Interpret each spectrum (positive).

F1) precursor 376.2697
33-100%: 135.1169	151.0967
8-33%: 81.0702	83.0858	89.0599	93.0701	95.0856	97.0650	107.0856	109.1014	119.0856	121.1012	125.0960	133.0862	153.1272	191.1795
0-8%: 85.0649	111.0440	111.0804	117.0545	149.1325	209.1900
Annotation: C19H38NO6+; most likely C19H34O6 as [M+NH4]+. No structure assigned. Retention 9.8 min.

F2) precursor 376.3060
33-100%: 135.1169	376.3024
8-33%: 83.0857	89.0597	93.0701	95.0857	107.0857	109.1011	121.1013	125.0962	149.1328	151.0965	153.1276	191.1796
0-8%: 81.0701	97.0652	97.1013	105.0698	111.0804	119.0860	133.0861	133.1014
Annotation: C20H42NO5+; most likely C20H38O5 as [M+NH4]+. No structure assigned. Retention 9.8 min.

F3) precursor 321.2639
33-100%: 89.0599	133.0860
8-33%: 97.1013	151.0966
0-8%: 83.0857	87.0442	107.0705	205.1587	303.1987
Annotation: C17H37O5+; most likely C17H36O5 as [M+H]+. No structure assigned. Retention 9.8 min.
Structure candidates for C17H36O5 [M+H]+, most likely first: 6% 11-[2-[2-(2-hydroxyethoxy)ethoxy]ethoxy]undecan-1-ol, OCCCCCCCCCCCOCCOCCOCCO; 5% 1-[2-[2-(2-hydroxyethoxy)ethoxy]ethoxy]undecan-2-ol, CCCCCCCCCC(O)COCCOCCOCCO; 89% something else

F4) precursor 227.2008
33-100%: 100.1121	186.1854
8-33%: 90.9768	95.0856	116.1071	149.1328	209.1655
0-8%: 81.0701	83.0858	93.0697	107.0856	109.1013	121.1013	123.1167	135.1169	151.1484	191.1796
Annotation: Ion formula C14H27O2+; adduct and structure open. A better scan would help confirm this. Much of the strong signal is not assigned to this ion. Retention 9.8 min.

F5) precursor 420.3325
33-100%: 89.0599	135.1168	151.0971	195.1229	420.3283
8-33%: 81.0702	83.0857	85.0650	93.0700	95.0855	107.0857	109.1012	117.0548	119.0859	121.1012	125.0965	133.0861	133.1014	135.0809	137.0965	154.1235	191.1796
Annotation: Fragments with one fitting formula: 151.0971 C6H15O4+, 135.1168 C10H15+, 121.1012 C9H13+, 109.1012 C8H13+, 107.0857 C8H11+, 95.0855 C7H11+, 93.0700 C7H9+, 89.0599 C4H9O2+. Often a marker: 89.0599 (polyethylene glycol unit); isomers are possible. Ranked ion formulas (unconfirmed): C22H46NO6+ (97% of fragment height). Retention 9.8 min.

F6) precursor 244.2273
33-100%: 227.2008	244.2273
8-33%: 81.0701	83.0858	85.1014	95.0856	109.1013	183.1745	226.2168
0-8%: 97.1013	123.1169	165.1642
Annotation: Mass differences fit NH3 to 227.2008, H2O to 226.2168. Tentatively N-lauroylethanolamine, CCCCCCCCCCCC(=O)NCCO or a related isomer (C14H29NO2, [M+H]+). Likely class: Organonitrogen compounds. Retention 9.9 min.
Structure candidates for C14H29NO2 [M+H]+, most likely first: 52% N-lauroylethanolamine, CCCCCCCCCCCC(=O)NCCO; 11% N-(3-hydroxypropyl)undecanamide, CCCCCCCCCCC(=O)NCCCO; 5% 2-aminoethyl dodecanoate, CCCCCCCCCCCC(=O)OCCN; 32% something else

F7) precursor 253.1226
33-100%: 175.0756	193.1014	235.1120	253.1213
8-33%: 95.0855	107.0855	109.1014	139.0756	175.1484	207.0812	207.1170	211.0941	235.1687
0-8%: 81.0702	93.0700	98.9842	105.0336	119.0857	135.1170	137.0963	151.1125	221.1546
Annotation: Mass differences fit H2O to 235.1120, CH2O2 to 207.1170, C2H4O2 to 193.1014, C6H6 to 175.0756. Ion formula C17H17O2+; adduct and structure open. A better scan would help confirm this. Retention 9.9 min.

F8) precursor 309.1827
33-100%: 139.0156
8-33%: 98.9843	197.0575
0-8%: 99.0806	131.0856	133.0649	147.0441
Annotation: Best ion formula, uncertain: C14H30O5P+. Retention 9.9 min.

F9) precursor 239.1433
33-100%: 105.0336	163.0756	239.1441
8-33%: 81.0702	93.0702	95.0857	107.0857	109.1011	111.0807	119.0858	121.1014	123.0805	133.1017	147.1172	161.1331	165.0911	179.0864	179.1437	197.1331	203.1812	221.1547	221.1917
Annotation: Mass differences fit C2H2O to 197.1331. Best ion formula, uncertain: C17H19O+. Retention 9.9 min.

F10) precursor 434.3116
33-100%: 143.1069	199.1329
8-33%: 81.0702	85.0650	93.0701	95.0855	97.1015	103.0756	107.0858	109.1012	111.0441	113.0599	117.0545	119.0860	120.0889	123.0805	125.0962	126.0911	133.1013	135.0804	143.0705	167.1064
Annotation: C22H44NO7+; most likely C22H40O7 as [M+NH4]+. No structure assigned. Retention 9.9 min.

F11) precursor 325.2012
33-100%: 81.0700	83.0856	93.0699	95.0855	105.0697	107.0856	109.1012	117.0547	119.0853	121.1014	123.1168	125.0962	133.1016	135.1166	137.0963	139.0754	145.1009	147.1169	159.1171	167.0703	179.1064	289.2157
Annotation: Best ion formula, uncertain: C18H29O5+. Retention 10.0 min.
Structure candidates for C18H28O5 [M+H]+, most likely first: 15% COC(=O)C12OC1(C)CCC1C(C)(C)C(OC(C)=O)CCC12C; 9% Hymeglusin, CC(=CC(=O)O)C=C(C)CC(C)CCCCC1OC(=O)C1CO; 4% CC(=O)OC1CCC2C3CCC(C)OC3(OC(C)=O)CCC12C; 72% something else

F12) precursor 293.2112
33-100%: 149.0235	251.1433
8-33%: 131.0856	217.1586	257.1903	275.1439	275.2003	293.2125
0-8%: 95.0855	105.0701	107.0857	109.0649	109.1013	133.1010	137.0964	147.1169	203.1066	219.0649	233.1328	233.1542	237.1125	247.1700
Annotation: Mass differences fit H2O to 275.2003, 2 H2O to 257.1903. C18H29O3+; most likely C18H28O3 as [M+H]+. No structure assigned. Retention 10.0 min.

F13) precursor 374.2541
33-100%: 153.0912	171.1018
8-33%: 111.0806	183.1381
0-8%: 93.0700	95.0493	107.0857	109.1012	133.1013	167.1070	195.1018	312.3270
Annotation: C19H36NO6+; most likely C19H32O6 as [M+NH4]+. No structure assigned. Retention 10.0 min.

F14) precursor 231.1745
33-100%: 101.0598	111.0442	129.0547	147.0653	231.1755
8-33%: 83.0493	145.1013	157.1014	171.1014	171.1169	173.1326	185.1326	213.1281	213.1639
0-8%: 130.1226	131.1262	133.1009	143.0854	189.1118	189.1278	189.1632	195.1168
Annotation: Mass differences fit H2O to 213.1639. Best ion formula, uncertain: C16H23O+. Much of the strong signal is not assigned to this ion. Retention 10.0 min.

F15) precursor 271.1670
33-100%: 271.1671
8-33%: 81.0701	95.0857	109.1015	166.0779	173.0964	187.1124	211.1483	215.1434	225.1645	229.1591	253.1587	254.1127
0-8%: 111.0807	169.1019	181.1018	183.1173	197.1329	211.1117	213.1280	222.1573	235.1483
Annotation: C16H24NaO2+; most likely C16H24O2 as [M+Na]+. No structure assigned. A better scan would help confirm this. Retention 10.0 min.

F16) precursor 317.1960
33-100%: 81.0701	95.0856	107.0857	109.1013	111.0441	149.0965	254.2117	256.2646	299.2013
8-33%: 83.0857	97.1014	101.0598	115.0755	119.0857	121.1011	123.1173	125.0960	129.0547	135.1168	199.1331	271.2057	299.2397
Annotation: C16H29O6+; most likely C16H28O6 as [M+H]+. No structure assigned. Retention 10.0 min.

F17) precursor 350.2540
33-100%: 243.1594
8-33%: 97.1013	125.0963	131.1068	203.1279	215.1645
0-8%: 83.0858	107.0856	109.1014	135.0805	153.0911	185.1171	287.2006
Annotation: C17H36NO6+; most likely C17H32O6 as [M+NH4]+. No structure assigned. Much of the strong signal is not assigned to this ion. Retention 10.0 min.

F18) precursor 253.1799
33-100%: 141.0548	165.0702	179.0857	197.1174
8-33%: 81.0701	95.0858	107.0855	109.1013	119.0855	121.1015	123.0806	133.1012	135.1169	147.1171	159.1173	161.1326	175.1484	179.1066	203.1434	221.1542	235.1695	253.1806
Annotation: Mass differences fit H2O to 235.1695, CH4O to 221.1542, C4H8 to 197.1174. C15H25O3+; most likely C15H24O3 as [M+H]+. No structure assigned. Retention 10.0 min.

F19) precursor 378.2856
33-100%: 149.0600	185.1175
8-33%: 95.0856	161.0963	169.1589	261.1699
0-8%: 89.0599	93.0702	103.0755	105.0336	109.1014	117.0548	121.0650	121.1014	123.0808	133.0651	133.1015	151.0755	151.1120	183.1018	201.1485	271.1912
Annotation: Best ion formula, uncertain: C19H40NO6+. Retention 10.1 min.

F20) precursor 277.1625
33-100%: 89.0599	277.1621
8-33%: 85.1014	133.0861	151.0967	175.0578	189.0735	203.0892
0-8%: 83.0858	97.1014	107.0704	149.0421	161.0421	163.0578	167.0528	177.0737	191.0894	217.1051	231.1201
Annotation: Best ion formula, uncertain: C17H25OS+. A better scan would help confirm this. Much of the strong signal is not assigned to this ion. Retention 10.1 min.

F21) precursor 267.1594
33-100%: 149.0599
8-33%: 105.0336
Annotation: Tentatively 2-(2-butoxyethoxy)ethyl benzoate, CCCCOCCOCCOC(=O)c1ccccc1 (C15H22O4, [M+H]+). Retention 10.1 min.
Structure candidates for C15H22O4 [M+H]+, most likely first: 70% 2-(2-butoxyethoxy)ethyl benzoate, CCCCOCCOCCOC(=O)c1ccccc1; 30% something else

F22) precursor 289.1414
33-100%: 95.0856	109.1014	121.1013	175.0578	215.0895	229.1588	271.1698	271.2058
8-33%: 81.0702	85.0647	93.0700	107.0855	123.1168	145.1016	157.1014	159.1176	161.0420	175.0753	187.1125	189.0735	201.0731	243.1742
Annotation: C15H22NaO4+; most likely C15H22O4 as [M+Na]+. No structure assigned. Retention 10.1 min.

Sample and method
Source given for the study: environmental samples
Mass spectrometer: Q Exactive
This injection: setting: coral reef; material: reef water dissolved organic matter
Title: Moorea2021 Diel PearlJam Recharge
Keywords: Coral reefs, DOM
